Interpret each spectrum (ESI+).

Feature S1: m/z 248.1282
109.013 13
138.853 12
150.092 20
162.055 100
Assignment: C14H18NO3+; most likely C14H17NO3 as [M+H]+. No structure assigned. Estimated probability 0.71.
Peak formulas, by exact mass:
- 162.055 C9H8NO2+ (loss of C5H10O)
- 150.092 C9H12NO+ (loss of C5H6O2)

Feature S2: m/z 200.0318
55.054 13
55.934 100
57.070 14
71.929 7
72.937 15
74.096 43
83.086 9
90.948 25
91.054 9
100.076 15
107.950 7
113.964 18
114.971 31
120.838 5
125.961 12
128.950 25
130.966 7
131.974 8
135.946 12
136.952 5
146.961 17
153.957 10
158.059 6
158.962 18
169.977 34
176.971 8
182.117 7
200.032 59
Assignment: Composition C9H7NNaO3+; not identified further. Another ion of the same compound would help confirm this. Much of the strong signal is not assigned to this ion.

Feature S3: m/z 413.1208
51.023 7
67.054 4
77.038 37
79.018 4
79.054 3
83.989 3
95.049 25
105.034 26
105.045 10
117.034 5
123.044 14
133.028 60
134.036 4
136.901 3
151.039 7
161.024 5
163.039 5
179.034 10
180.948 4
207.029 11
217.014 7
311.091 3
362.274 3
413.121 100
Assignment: By mass alone: 123.044 C7H7O2+, 105.045 C6H5N2+, 95.049 C6H7O+, 79.018 C5H3O+, 77.038 C6H5+, 67.054 C5H7+, 51.023 C4H3+.

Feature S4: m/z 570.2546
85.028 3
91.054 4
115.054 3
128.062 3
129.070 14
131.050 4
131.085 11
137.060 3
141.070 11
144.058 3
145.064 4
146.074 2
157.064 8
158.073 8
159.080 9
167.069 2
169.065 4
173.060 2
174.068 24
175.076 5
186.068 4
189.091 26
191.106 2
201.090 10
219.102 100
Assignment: Tentatively COc1cc2c(cc1O)C(c1cc(OC)c(O)c(OC)c1)C(CO)C(COC1OC(CO)C(O)C(O)C1O)C2 or a related isomer (C27H36O12, [M+NH4]+). Likely class: Lignan glycosides. Estimated probability 0.52.
Peak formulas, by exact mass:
- 219.102 C13H15O3+
- 201.090 C13H13O2+
- 189.091 C12H13O2+
- 175.076 C11H11O2+
- 174.068 C11H10O2+•
- 159.080 C11H11O+
- 157.064 C11H9O+
- 145.064 C10H9O+
- 141.070 C11H9+
- 131.085 C10H11+
- 129.070 C10H9+
Ranked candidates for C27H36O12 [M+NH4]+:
- 0.07 5'-Methoxyisolariciresinol 3alpha-O-beta-glucopyranoside, COc1cc2c(cc1O)C(c1cc(OC)c(O)c(OC)c1)C(COC1OC(CO)C(O)C(O)C1O)C(CO)C2
- 0.06 COc1cc2c(cc1O)C(c1cc(OC)c(O)c(OC)c1)C(CO)C(COC1OC(CO)C(O)C(O)C1O)C2
- 0.87 something else

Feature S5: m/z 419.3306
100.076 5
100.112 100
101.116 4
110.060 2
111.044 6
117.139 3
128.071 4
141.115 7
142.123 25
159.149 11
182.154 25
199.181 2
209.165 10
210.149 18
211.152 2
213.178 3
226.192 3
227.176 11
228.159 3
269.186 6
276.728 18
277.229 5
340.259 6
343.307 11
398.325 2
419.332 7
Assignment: By mass alone: 159.149 C8H19N2O+, 142.123 C8H16NO+, 111.044 C6H7O2+, 100.112 C6H14N+.

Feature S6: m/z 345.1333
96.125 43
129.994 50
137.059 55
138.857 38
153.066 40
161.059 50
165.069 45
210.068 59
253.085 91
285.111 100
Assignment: Composition C19H21O6+; not identified further. Estimated probability 0.97.
Peak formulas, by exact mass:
- 253.085 C16H13O3+ (loss of C3H8O3)
- 210.068 C14H10O2+•
- 165.069 C13H9+
- 161.059 C10H9O2+
- 137.059 C8H9O2+
Ranked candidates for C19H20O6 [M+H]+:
- 0.17 COc1cc(C2Oc3c(OC)cc(C(C)=O)cc3C2CO)ccc1O
- 0.05 COc1cc(C2Oc3c(OC)cccc3C2COC(C)=O)ccc1O
- 0.78 something else

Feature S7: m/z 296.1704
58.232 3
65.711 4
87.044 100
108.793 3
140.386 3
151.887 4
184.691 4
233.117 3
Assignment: Ion formula probably C12H26NO7+. Estimated probability 0.59.
Peak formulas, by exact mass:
- 87.044 C4H7O2+
Ranked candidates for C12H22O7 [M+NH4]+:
- 0.35 2-[2-[2-(2-acetyloxyethoxy)ethoxy]ethoxy]ethyl acetate, CC(=O)OCCOCCOCCOCCOC(C)=O
- 0.65 something else

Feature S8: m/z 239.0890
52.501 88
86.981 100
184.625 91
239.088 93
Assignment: Ion formula probably C10H16NaO5+. Another ion of the same compound would help confirm this. Much of the strong signal is not assigned to this ion.

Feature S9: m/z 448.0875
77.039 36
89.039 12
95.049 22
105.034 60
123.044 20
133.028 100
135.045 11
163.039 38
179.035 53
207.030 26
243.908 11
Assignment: By mass alone: 123.044 C7H7O2+, 95.049 C6H7O+, 89.039 C7H5+, 77.039 C6H5+.

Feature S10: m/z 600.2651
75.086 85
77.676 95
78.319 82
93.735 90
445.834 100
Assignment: Composition C28H42NO13+; not identified further. This scan alone may not settle the call. Much of the strong signal is not assigned to this ion.

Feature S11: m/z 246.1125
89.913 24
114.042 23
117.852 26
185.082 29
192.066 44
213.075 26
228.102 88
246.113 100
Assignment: Ion formula probably C14H16NO3+. Estimated probability 0.78.
Peak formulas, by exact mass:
- 246.113 precursor
- 228.102 C14H14NO2+ (loss of H2O)
- 192.066 C10H10NO3+ (loss of C4H6)

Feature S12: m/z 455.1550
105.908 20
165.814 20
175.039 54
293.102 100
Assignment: Ion formula probably C21H27O11+. Estimated probability 0.50.
Peak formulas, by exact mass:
- 293.102 C15H17O6+
- 175.039 C10H7O3+
Ranked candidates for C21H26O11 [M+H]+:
- 0.16 prim-O-Glucosylangelicain, CC(C)(O)C1Cc2c(cc3oc(COC4OC(CO)C(O)C(O)C4O)cc(=O)c3c2O)O1
- 0.84 something else

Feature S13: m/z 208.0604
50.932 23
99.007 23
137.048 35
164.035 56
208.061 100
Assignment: C10H10NO4+; most likely C10H9NO4 as [M+H]+. No structure assigned. Estimated probability 0.74.
Peak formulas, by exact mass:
- 208.061 precursor
- 164.035 C8H6NO3+ (loss of C2H4O)
- 137.048 C7H7NO2+•
- 99.007 C4H3O3+
Ranked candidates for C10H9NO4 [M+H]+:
- 0.12 3-amino-7-hydroxy-6-methoxychromen-2-one, COc1cc2cc(N)c(=O)oc2cc1O
- 0.88 something else

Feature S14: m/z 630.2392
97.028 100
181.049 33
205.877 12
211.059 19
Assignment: C28H40NO15+; most likely C28H36O15 as [M+NH4]+. No structure assigned. Likely class: Tannins. Estimated probability 0.90.
Peak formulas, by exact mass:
- 211.059 C10H11O5+
- 181.049 C9H9O4+
- 97.028 C5H5O2+
Ranked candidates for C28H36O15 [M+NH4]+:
- 0.16 COc1cc(C(=O)OCC2(O)COC(OC3C(OCCc4ccc(O)cc4)OC(CO)C(O)C3O)C2O)cc(OC)c1O
- 0.10 Eryciboside h, COc1cc(C(=O)OCC2(O)COC(OCC3OC(OCCc4ccc(O)cc4)C(O)C(O)C3O)C2O)cc(OC)c1O
- 0.74 something else

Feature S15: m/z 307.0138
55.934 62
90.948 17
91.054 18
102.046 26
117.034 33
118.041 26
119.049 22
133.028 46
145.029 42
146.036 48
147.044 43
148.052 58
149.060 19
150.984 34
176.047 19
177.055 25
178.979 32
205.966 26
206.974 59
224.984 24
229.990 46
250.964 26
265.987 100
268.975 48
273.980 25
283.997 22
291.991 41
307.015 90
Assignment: By mass alone: 91.054 C7H7+.
